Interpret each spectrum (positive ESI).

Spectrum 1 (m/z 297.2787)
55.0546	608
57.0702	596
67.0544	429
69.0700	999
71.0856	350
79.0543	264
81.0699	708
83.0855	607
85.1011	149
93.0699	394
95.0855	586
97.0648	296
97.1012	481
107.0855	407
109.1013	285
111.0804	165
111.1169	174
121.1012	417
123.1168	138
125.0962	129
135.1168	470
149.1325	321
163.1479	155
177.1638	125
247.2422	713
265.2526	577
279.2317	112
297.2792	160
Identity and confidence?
Tentatively the lipid FA 18:1 methyl ester (C19H36O2, [M+H]+). RT 6.5 min.
Peak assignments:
  m/z 55.0546 C4H7+
  m/z 57.0702 C4H9+
  m/z 67.0544 C5H7+
  m/z 69.0700 C5H9+
  m/z 71.0856 C5H11+
  m/z 79.0543 C6H7+
  m/z 81.0699 C6H9+
  m/z 83.0855 C6H11+
  m/z 85.1011 C6H13+
  m/z 93.0699 C7H9+
  m/z 95.0855 C7H11+
  m/z 97.0648 C6H9O+
  m/z 97.1012 C7H13+
  m/z 107.0855 C8H11+
  m/z 109.1013 C8H13+
  m/z 111.0804 C7H11O+
  m/z 111.1169 C8H15+
  m/z 121.1012 C9H13+
  m/z 123.1168 C9H15+
  m/z 125.0962 C8H13O+
  m/z 135.1168 C10H15+
  m/z 149.1325 C11H17+
  m/z 163.1479 C12H19+
  m/z 247.2422 C18H31+
  m/z 265.2526 C18H33O+
  m/z 297.2792 C19H37O2+ precursor

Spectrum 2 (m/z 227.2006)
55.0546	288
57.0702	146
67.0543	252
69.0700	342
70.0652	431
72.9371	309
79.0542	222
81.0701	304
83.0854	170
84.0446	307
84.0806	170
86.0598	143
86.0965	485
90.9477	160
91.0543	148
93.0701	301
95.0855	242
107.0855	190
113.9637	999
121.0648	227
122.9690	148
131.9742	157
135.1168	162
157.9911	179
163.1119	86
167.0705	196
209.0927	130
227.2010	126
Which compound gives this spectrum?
By mass alone: 95.0855 C7H11+, 83.0854 C6H11+, 81.0701 C6H9+, 69.0700 C5H9+, 67.0543 C5H7+, 57.0702 C4H9+, 55.0546 C4H7+. RT 6.3 min.

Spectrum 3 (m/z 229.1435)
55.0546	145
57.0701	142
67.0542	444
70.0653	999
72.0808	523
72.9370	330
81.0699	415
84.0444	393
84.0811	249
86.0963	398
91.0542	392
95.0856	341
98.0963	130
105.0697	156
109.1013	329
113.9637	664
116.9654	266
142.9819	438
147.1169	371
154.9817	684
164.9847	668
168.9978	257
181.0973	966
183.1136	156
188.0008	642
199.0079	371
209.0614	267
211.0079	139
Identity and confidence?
By mass alone: 109.1013 C8H13+, 98.0963 C6H12N+, 95.0856 C7H11+, 86.0963 C5H12N+, 84.0811 C5H10N+, 81.0699 C6H9+, 72.0808 C4H10N+, 70.0653 C4H8N+, 67.0542 C5H7+, 57.0701 C4H9+, 55.0546 C4H7+. RT 6.3 min.

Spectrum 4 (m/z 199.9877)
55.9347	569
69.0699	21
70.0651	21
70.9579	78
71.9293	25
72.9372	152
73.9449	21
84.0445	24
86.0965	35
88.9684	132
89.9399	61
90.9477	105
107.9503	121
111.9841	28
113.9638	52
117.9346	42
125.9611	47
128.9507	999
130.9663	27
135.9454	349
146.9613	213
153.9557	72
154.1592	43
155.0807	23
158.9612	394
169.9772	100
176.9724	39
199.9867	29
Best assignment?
Reads as inorganic or metal-containing ion. RT 6.4 min.

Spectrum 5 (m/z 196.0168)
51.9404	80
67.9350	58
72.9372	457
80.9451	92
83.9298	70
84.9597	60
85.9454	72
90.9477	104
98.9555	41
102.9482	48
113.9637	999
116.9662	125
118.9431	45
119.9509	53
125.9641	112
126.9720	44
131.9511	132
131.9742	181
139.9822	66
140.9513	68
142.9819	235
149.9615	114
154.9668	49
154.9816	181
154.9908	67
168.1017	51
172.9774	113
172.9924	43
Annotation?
Reads as inorganic or metal-containing ion. RT 6.3 min.

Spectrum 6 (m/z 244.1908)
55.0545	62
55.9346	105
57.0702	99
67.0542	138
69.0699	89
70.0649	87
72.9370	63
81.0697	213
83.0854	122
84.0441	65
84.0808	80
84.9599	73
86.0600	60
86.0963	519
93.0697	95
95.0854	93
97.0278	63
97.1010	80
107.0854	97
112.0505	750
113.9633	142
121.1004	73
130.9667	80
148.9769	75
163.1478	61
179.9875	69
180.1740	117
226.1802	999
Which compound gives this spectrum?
Ion C13H26NO3+, likely [M+H]+ of C13H25NO3; structure open. RT 6.4 min.
Peak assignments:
  m/z 55.0545 C4H7+
  m/z 57.0702 C4H9+
  m/z 67.0542 C5H7+
  m/z 69.0699 C5H9+
  m/z 70.0649 C4H8N+
  m/z 81.0697 C6H9+
  m/z 83.0854 C6H11+
  m/z 84.0441 C4H6NO+
  m/z 84.0808 C5H10N+
  m/z 86.0600 C4H8NO+
  m/z 86.0963 C5H12N+
  m/z 93.0697 C7H9+
  m/z 95.0854 C7H11+
  m/z 97.0278 C5H5O2+
  m/z 97.1010 C7H13+
  m/z 107.0854 C8H11+
  m/z 121.1004 C9H13+
  m/z 163.1478 C12H19+
  m/z 180.1740 C12H22N+
  m/z 226.1802 C13H24NO2+

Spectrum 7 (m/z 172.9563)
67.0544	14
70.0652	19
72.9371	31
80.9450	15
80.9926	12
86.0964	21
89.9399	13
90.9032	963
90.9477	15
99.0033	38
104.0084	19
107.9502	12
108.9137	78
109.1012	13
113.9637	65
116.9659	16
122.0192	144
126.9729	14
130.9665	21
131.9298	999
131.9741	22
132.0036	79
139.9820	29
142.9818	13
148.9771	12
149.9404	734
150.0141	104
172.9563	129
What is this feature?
Reads as inorganic or metal-containing ion. RT 6.5 min.

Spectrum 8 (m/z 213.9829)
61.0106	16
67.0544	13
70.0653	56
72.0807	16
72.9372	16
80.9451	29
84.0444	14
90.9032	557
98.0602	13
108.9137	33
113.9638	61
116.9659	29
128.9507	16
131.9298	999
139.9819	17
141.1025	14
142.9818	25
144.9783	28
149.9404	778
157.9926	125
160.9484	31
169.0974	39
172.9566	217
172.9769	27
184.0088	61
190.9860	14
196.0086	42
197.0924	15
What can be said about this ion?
Reads as inorganic or metal-containing ion. RT 6.5 min.

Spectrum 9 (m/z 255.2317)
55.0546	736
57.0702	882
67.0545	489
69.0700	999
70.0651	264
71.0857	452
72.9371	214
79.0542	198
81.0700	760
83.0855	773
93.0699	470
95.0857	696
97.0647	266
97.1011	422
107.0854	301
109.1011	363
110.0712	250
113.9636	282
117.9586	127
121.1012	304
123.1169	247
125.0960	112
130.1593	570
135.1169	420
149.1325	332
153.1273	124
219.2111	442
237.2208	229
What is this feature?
Precursor loses H2O to 237.2208, 2 H2O to 219.2111. By mass alone: 153.1273 C10H17O+, 125.0960 C8H13O+, 123.1169 C9H15+, 109.1011 C8H13+, 97.1011 C7H13+, 97.0647 C6H9O+, 95.0857 C7H11+, 83.0855 C6H11+, 81.0700 C6H9+, 71.0857 C5H11+, 69.0700 C5H9+, 67.0545 C5H7+, 57.0702 C4H9+, 55.0546 C4H7+. RT 6.3 min.

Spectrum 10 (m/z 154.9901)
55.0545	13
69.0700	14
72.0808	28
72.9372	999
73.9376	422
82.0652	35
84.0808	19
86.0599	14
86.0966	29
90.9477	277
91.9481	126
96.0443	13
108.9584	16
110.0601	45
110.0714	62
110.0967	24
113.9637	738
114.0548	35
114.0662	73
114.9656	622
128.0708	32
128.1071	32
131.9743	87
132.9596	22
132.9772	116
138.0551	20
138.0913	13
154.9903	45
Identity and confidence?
Likely iron adduct ion: FeC4H7N2O+. RT 6.4 min.

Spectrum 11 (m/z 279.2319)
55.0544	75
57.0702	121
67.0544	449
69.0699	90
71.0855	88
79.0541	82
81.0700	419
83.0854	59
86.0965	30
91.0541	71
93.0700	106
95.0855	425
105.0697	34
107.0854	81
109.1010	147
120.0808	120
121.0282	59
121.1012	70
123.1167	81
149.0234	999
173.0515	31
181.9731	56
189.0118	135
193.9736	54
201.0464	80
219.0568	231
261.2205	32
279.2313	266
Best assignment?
By mass alone: 123.1167 C9H15+, 121.1012 C9H13+, 109.1010 C8H13+, 107.0854 C8H11+, 95.0855 C7H11+, 93.0700 C7H9+, 91.0541 C7H7+, 83.0854 C6H11+, 81.0700 C6H9+, 79.0541 C6H7+, 71.0855 C5H11+, 69.0699 C5H9+, 67.0544 C5H7+, 57.0702 C4H9+, 55.0544 C4H7+. RT 6.3 min.

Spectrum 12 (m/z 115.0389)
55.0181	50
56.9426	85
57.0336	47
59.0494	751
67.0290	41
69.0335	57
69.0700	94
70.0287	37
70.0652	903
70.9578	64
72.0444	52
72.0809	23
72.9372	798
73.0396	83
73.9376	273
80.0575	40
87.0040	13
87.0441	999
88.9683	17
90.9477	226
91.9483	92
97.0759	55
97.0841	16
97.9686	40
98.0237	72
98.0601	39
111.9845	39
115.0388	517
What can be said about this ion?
Precursor loses CO to 87.0441. By mass alone: 87.0441 C4H7O2+, 73.0396 C2H5N2O+, 69.0335 C4H5O+, 59.0494 C3H7O+. RT 6.5 min.

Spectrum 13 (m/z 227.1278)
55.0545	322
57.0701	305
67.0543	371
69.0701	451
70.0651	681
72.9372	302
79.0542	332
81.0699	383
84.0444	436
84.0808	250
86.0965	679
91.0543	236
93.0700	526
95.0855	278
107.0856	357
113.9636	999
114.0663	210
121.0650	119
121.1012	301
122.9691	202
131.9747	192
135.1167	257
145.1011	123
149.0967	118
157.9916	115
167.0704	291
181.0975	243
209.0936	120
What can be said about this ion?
Precursor loses C5H8O4 to 95.0855, C6H10O4 to 81.0699. By mass alone: 167.0704 C9H11O3+, 135.1167 C10H15+, 121.1012 C9H13+, 121.0650 C8H9O+, 107.0856 C8H11+, 95.0855 C7H11+, 93.0700 C7H9+, 91.0543 C7H7+, 86.0965 C5H12N+, 84.0808 C5H10N+, 81.0699 C6H9+, 79.0542 C6H7+, 70.0651 C4H8N+, 69.0701 C5H9+, 67.0543 C5H7+, 57.0701 C4H9+, 55.0545 C4H7+. RT 6.3 min.

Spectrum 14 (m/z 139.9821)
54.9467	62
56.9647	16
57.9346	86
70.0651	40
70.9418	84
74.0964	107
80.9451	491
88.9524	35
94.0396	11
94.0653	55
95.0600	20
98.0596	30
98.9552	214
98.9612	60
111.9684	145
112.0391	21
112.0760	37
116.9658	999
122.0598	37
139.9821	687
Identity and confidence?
Reads as inorganic or metal-containing ion. RT 6.4 min.

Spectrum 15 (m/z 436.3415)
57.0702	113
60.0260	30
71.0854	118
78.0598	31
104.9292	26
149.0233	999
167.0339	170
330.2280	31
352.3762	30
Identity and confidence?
Ion C26H46NO4+, likely [M+NH4]+ of C26H42O4; structure open. Likely class: Benzene and substituted derivatives. RT 6.5 min.
Chance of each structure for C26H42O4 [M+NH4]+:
  Dinonyl phthalate, CCCCCCCCCOC(=O)c1ccccc1C(=O)OCCCCCCCCC (11%)
  Octyl decyl phthalate, CCCCCCCCCCOC(=O)c1ccccc1C(=O)OCCCCCCCC (5%)
  1-O-heptyl 2-O-undecyl benzene-1,2-dicarboxylate, CCCCCCCCCCCOC(=O)c1ccccc1C(=O)OCCCCCCC (4%)
  bis(2-ethylheptyl) benzene-1,2-dicarboxylate, CCCCCC(CC)COC(=O)c1ccccc1C(=O)OCC(CC)CCCCC (3%)
  something else (77%)
Peak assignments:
  m/z 57.0702 C4H9+
  m/z 71.0854 C5H11+
  m/z 149.0233 C8H5O3+
  m/z 167.0339 C8H7O4+

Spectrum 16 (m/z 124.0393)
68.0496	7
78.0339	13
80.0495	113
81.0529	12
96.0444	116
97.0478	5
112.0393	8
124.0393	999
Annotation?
[M+H]+ of C6H5NO2; probably nicotinic acid, O=C(O)c1cccnc1 or a near isomer. Likely class: Pyridines and derivatives. RT 6.4 min.
Chance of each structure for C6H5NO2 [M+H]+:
  nicotinic acid, O=C(O)c1cccnc1 (37%)
  Isonicotinic acid, O=C(O)c1ccncc1 (7%)
  1,4-dihydrofuro[3,4-b]pyrrol-6-one, O=C1OCc2cc[nH]c21 (3%)
  something else (53%)
Peak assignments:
  m/z 68.0496 C4H6N+
  m/z 78.0339 C5H4N+
  m/z 80.0495 C5H6N+
  m/z 96.0444 C5H6NO+
  m/z 124.0393 C6H6NO2+ precursor

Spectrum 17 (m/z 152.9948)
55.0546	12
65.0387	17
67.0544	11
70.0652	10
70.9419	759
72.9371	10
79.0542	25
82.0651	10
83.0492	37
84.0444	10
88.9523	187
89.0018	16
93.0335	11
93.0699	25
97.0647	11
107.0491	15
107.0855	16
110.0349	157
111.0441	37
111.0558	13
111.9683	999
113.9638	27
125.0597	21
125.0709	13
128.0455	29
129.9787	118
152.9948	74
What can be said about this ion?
Reads as inorganic or metal-containing ion. This scan alone may not settle the call. RT 6.4 min.

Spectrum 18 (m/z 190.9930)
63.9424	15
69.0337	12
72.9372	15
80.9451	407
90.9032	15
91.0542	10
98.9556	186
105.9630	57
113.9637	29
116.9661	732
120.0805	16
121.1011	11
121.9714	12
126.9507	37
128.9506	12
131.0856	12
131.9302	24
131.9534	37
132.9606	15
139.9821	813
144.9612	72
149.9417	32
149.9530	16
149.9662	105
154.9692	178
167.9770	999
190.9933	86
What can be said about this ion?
Reads as inorganic or metal-containing ion. RT 6.5 min.

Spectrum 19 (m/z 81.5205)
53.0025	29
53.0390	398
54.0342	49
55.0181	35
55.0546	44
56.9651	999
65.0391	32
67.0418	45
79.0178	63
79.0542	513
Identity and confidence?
No annotation. RT 6.5 min.

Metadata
Source: Mus musculus
MS platform: Q Exactive
Health: Chagas disease
Time: 89 days post infection
Method: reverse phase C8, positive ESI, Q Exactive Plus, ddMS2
Treatment: Trypanosoma cruzi infection
Material: cecum tissue
Study: Mice GIMap Large-Intestine Positive
MassIVE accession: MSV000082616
